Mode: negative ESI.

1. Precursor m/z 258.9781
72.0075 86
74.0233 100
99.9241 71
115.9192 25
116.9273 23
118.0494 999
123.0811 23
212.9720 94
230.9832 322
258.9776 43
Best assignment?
Low-mass fragments fit 72.0075 C2H2NO2-. Ranked ion formulas (unconfirmed): C4H8N2O7PS- (69% of fragment height). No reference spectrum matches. The spectrum may be mixed. RT 504 s. Collision energy 30.

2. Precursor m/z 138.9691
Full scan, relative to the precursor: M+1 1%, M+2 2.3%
73.0277 92
79.9559 376
94.9793 999 CH3O3S-
138.9691 182 C2H3O5S- precursor
What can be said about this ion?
Likely Sulfoacetic acid, O=C(O)CS(=O)(=O)O (C2H4O5S, [M-H]-). Class: Organic sulfonic acids and derivatives. Estimated probability 0.79. RT 504 s. Collision energy 30.
Possible structures for C2H4O5S [M-H]- (probability): Sulfoacetic acid, O=C(O)CS(=O)(=O)O (0.79); none of these (0.21)

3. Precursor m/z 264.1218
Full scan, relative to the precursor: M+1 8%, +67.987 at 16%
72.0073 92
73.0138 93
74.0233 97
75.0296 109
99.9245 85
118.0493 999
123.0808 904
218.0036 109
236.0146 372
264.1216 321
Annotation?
Low-mass fragments fit 123.0808 C8H11O-, 118.0493 C4H8NO3-, 74.0233 C2H4NO2-. Formula: undetermined. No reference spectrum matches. RT 504 s. Collision energy 30.

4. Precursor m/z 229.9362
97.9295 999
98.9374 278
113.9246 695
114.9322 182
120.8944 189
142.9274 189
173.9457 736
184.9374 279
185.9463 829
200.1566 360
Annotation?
Reads as inorganic or metal-containing ion. Estimated probability 0.80. RT 504 s. Collision energy 30.

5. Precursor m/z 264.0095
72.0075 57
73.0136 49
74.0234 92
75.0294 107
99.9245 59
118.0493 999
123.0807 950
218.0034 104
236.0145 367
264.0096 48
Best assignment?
Mass differences fit CO to 236.0145. Ranked ion formulas (unconfirmed): C9H11ClNO4S- (75% of fragment height). Under C9H11ClNO4S-: peaks explained: 236.0145 C8H11ClNO3S-, 218.0034 C8H9ClNO2S-, 123.0807 C8H11O-, 118.0493 C4H8NO3-, 74.0234 C2H4NO2-, 72.0075 C2H2NO2-. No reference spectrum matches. The spectrum may be mixed. RT 505 s. Collision energy 30.

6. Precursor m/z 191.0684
73.0137 135
75.0294 102
85.0280 430 C4H5O2-
87.0071 136 C3H3O3-
93.0329 43 C6H5O-
102.9471 197
111.0071 350 C5H3O3-
123.0807 999 C8H11O-
127.0387 87 C6H7O3-
173.0442 46
Best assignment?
Tentative composition C9H12NaO3-. This ion alone may not settle the call. Estimated probability 0.68. The spectrum may be mixed. RT 506 s. Collision energy 30.

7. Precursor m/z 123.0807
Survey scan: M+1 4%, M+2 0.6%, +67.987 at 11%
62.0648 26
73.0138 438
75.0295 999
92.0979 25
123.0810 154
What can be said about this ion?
Tentative composition C8H11O-. This scan alone may not settle the call. Some main peaks are unassigned, so the spectrum may be mixed. RT 506 s. Collision energy 30.

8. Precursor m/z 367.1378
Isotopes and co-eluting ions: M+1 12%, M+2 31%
59.9252 99
66.0979 132
93.0332 457 C6H5O-
106.1329 104
173.0438 999
191.0547 905
193.0493 236
301.1522 168
304.1315 117
331.1603 724 C13H23N4O6-
What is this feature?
Likely formula C13H24N4O6 ([M+Cl]-, ion C13H24ClN4O6-). Class: Polypeptides. This ion alone may not settle the call. Estimated probability 0.88. RT 507 s. Collision energy 30.

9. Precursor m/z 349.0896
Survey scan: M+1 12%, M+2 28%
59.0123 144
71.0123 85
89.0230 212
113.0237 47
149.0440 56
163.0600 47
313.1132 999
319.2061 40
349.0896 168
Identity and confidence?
Likely formula C11H22O10 ([M+Cl]-, ion C11H22ClO10-). RT 511 s. Collision energy 30.

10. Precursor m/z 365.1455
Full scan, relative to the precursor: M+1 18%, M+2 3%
70.0286 312 C3H4NO-
73.0394 161 C2H5N2O-
96.0074 602 C4H2NO2-
114.0180 999 C4H4NO3-
131.0446 622 C4H7N2O3-
146.0594 884 C9H8NO-
220.1080 552 C11H14N3O2-
232.1085 105 C14H16O3-•
250.1187 730
365.1450 965 C16H21N4O6- precursor
What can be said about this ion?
[M-H]- of C16H22N4O6; a weak lead is Ser-Phe-Asn, NC(=O)CC(NC(=O)C(Cc1ccccc1)NC(=O)C(N)CO)C(=O)O or something close to it. Estimated probability 0.61. RT 512 s. Collision energy 30.
Possible structures for C16H22N4O6 [M-H]- (probability): Ser-Phe-Asn, NC(=O)CC(NC(=O)C(Cc1ccccc1)NC(=O)C(N)CO)C(=O)O (0.61); none of these (0.39)

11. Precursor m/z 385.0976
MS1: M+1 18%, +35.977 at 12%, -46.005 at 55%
59.0123 640 C2H3O2-
71.0124 228 C3H3O2-
89.0228 999 C3H5O3-
101.0228 227 C4H5O3-
113.0229 155 C5H5O3-
119.0336 284 C4H7O4-
161.0455 138
179.0542 832 C6H11O6-
295.1694 131
339.0924 475
What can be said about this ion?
Tentative composition C13H21O13-. Estimated probability 0.77. RT 516 s. Collision energy 30.

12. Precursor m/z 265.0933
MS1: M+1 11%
93.0443 136 C5H5N2-
110.0712 68 C5H8N3-
127.0499 554 C5H7N2O2-
128.0341 156 C5H6NO3-
154.0611 58 C6H8N3O2-
167.0447 51 C7H7N2O3-
200.2035 47
203.0926 222 C10H11N4O-
221.1034 407 C10H13N4O2-
265.0933 999 C11H13N4O4- precursor
What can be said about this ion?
[M-H]- of C11H14N4O4; a weak lead is O=C1CCC(C(=O)NC(Cc2cnc[nH]2)C(=O)O)N1 or something close to it. Estimated probability 0.69. RT 521 s. Collision energy 30.
Possible structures for C11H14N4O4 [M-H]- (probability): O=C1CCC(C(=O)NC(Cc2cnc[nH]2)C(=O)O)N1 (0.69); none of these (0.31)

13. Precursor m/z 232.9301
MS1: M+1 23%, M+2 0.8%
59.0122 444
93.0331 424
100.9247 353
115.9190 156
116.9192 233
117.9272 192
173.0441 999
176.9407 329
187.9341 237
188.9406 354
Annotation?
Reads as inorganic or metal-containing ion. Estimated probability 0.80. RT 521 s. Collision energy 30.

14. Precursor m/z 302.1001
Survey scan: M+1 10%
78.9576 79 O3P- metaphosphate
87.0548 22
128.0341 41 C5H6NO3-
152.9944 84 C3H6O5P- glycerophosphate minus water
168.0417 246 C4H11NO4P-
196.0613 20
202.8523 24
242.0788 999 C7H17NO6P- (piece *[N+](C)(C)CCOP(=O)([O-])OCC(O)CO)
284.1955 19
284.2456 23
Identity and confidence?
Likely Glycero-3-phosphocholine, C[N+](C)(C)CCOP(=O)([O-])OCC(O)CO (C8H20NO6P, [M+HCOO]-). Estimated probability 0.73. RT 522 s. Collision energy 30.
Possible structures for C8H20NO6P [M+HCOO]- (probability): Glycero-3-phosphocholine, C[N+](C)(C)CCOP(=O)([O-])OCC(O)CO (0.73); none of these (0.27)

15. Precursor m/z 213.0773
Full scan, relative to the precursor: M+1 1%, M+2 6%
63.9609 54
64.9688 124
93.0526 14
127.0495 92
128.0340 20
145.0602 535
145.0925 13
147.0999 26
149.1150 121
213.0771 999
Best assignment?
Formula: undetermined. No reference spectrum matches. RT 523 s. Collision energy 30.

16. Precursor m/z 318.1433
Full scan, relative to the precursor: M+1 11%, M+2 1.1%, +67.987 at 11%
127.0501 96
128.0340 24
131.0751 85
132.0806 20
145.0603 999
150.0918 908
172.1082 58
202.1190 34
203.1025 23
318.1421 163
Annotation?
Low-mass fragments fit 150.0918 C9H12NO-, 145.0603 C5H9N2O3-. Ranked ion formulas (unconfirmed): C16H20N3O4- (87% of fragment height). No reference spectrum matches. RT 523 s. Collision energy 30.

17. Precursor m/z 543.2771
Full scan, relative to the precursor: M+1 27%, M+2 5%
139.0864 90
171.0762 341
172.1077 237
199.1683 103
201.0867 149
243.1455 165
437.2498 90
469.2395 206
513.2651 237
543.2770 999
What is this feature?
Mass differences fit CH2O to 513.2651. Formula: undetermined. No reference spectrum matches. RT 524 s. Collision energy 30.

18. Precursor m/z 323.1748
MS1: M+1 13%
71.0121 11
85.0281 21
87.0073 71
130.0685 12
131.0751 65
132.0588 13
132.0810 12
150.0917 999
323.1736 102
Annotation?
Low-mass fragments fit 150.0917 C9H12NO-, 87.0073 C3H3O3-. Formula: undetermined. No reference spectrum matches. RT 524 s. Collision energy 30.

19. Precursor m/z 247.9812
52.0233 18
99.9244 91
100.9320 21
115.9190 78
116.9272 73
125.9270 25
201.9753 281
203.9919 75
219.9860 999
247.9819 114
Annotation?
Reads as iron adduct ion (FeCH10N3O8-). Estimated probability 0.60. RT 527 s. Collision energy 30.

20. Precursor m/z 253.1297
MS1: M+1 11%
80.0363 92 C4H4N2-•
81.0441 149 C4H5N2-
108.0552 169 C5H6N3-
116.0701 887 C5H10NO2-
127.0863 109 C6H11N2O-
191.1284 34
192.1130 180 C10H14N3O-
209.1396 519 C10H17N4O-
235.1196 25
253.1296 999 C11H17N4O3- precursor
Identity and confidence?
[M-H]- of C11H18N4O3; a weak lead is histidyl-dl-valine, CC(C)C(NC(=O)C(N)Cc1cnc[nH]1)C(=O)O or something close to it. Class: Carboxylic acids and derivatives. Estimated probability 0.66. RT 527 s. Collision energy 30.
Possible structures for C11H18N4O3 [M-H]- (probability): histidyl-dl-valine, CC(C)C(NC(=O)C(N)Cc1cnc[nH]1)C(=O)O (0.26); none of these (0.74)

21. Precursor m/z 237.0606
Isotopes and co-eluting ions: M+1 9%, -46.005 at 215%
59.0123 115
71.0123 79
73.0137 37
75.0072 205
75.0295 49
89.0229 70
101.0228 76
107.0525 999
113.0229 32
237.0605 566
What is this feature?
Composition C8H13O8-; not identified further. Some main peaks are unassigned, so the spectrum may be mixed. RT 527 s. Collision energy 30.

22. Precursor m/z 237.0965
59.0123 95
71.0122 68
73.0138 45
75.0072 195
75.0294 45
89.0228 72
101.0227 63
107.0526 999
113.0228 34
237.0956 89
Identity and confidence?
Low-mass fragments fit 101.0227 C4H5O3-, 89.0228 C3H5O3-, 75.0072 C2H3O3-, 71.0122 C3H3O2-, 59.0123 C2H3O2-. Formula: undetermined. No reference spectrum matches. The spectrum may be mixed. RT 527 s. Collision energy 30.

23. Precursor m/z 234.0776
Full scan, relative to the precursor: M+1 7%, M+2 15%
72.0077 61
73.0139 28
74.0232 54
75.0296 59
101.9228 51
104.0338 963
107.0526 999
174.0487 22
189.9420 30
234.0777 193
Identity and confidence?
Low-mass fragments fit 104.0338 C3H6NO3-, 74.0232 C2H4NO2-, 72.0077 C2H2NO2-. Formula: undetermined. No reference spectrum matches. RT 527 s. Collision energy 30.

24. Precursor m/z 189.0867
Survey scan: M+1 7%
58.0283 27
74.0231 133 C2H4NO2-
84.0440 33
99.0545 41 C4H7N2O-
100.9243 43
101.0704 338 C4H9N2O-
116.9194 22
127.0496 81 C5H7N2O2-
145.0603 999 C5H9N2O3-
189.0868 137 C7H13N2O4- precursor
What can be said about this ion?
[M-H]- of C7H14N2O4; a weak lead is alanyl-threonine, CC(N)C(=O)NC(C(=O)O)C(C)O or something close to it. Class: Carboxylic acids and derivatives. Estimated probability 0.68. RT 527 s. Collision energy 30.
Possible structures for C7H14N2O4 [M-H]- (probability): alanyl-threonine, CC(N)C(=O)NC(C(=O)O)C(C)O (0.68); none of these (0.32)

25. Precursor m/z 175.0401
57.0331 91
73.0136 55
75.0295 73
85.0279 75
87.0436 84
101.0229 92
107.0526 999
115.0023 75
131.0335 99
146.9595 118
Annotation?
Low-mass fragments fit 101.0229 C4H5O3-, 87.0436 C4H7O2-, 85.0279 C4H5O2-, 57.0331 C3H5O-. Formula: undetermined. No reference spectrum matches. The spectrum may be mixed. RT 529 s. Collision energy 30.

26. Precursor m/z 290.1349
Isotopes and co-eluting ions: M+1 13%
74.0232 480 C2H4NO2-
104.0337 336 C3H6NO3-
185.0918 108 C8H13N2O3-
186.1230 338 C8H16N3O2-
198.1240 455 C9H16N3O2-
203.1027 125 C8H15N2O4-
216.1343 107
230.1134 166 C9H16N3O4-
260.1245 803
290.1350 999 C11H20N3O6- precursor
Which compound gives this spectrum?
Composition C11H20N3O6-; not identified further. Class: Polypeptides. Estimated probability 1.00. RT 529 s. Collision energy 30.

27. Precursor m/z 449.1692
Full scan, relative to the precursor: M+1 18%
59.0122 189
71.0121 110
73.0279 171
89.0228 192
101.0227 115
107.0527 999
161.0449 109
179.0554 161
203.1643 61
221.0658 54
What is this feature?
Low-mass fragments fit 101.0227 C4H5O3-, 89.0228 C3H5O3-, 73.0279 C3H5O2-, 59.0122 C2H3O2-. Commonly read as 89.0228 (lactate), though other structures fit. Formula: undetermined. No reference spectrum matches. RT 529 s. Collision energy 30.

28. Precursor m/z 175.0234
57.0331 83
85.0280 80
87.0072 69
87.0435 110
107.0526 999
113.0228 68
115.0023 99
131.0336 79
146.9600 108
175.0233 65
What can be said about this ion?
Composition C6H7O6-; not identified further. Some main peaks are unassigned, so the spectrum may be mixed. The spectrum may be mixed. RT 529 s. Collision energy 30.

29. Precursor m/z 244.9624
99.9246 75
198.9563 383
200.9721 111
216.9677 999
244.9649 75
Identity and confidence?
Reads as inorganic or metal-containing ion. Estimated probability 0.65. RT 529 s. Collision energy 30.

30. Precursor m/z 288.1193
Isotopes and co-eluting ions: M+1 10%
74.0233 132 C2H4NO2-
141.0379 33
152.0702 109 C8H10NO2-
155.0815 97 C7H11N2O2-
165.1019 144 C9H13N2O-
173.0918 92 C7H13N2O3-
209.0920 205 C10H13N2O3-
253.0821 999 C11H13N2O5-
270.1093 277
288.1190 111 C11H18N3O6- precursor
Identity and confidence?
[M-H]- of C11H19N3O6; a weak lead is Asp-Gly-Val, CC(C)C(NC(=O)CNC(=O)C(N)CC(=O)O)C(=O)O or something close to it. Class: Polypeptides. Estimated probability 0.64. RT 530 s. Collision energy 30.
Possible structures for C11H19N3O6 [M-H]- (probability): Asp-Gly-Val, CC(C)C(NC(=O)CNC(=O)C(N)CC(=O)O)C(=O)O (0.64); none of these (0.36)

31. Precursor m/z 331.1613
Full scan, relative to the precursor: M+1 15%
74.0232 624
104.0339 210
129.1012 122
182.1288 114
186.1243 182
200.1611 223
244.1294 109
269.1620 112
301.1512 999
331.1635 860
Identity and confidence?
Low-mass fragments fit 104.0339 C3H6NO3-, 74.0232 C2H4NO2-. Commonly read as 74.0232 (glycinate), though other structures fit. Formula: undetermined. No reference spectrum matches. RT 530 s. Collision energy 30.

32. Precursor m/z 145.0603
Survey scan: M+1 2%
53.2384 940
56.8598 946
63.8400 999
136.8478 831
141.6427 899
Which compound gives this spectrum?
Tentative composition C5H9N2O3-. This scan alone may not settle the call. Some main peaks are unassigned, so the spectrum may be mixed. RT 531 s. Collision energy 30.

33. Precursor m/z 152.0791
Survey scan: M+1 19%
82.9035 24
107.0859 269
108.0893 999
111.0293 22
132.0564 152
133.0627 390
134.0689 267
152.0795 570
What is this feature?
Mass differences fit H2O to 134.0689, CO2 to 108.0893. Formula: undetermined. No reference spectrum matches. RT 532 s. Collision energy 30.

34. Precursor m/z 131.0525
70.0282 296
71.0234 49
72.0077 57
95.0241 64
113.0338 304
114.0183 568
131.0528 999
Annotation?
Formula: undetermined. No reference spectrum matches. The spectrum may be mixed. RT 532 s. Collision energy 30.

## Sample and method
Sample origin: Homo sapiens
Mass spectrometer: Thermo Q Exactive Plus Orbitrap
Preparation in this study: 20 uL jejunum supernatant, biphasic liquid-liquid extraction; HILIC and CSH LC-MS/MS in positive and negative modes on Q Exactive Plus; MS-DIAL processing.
Sample metadata: time: time point 9; method: HILIC, negative mode; material: jejunum lumen supernatant; factor: Time point 9
Data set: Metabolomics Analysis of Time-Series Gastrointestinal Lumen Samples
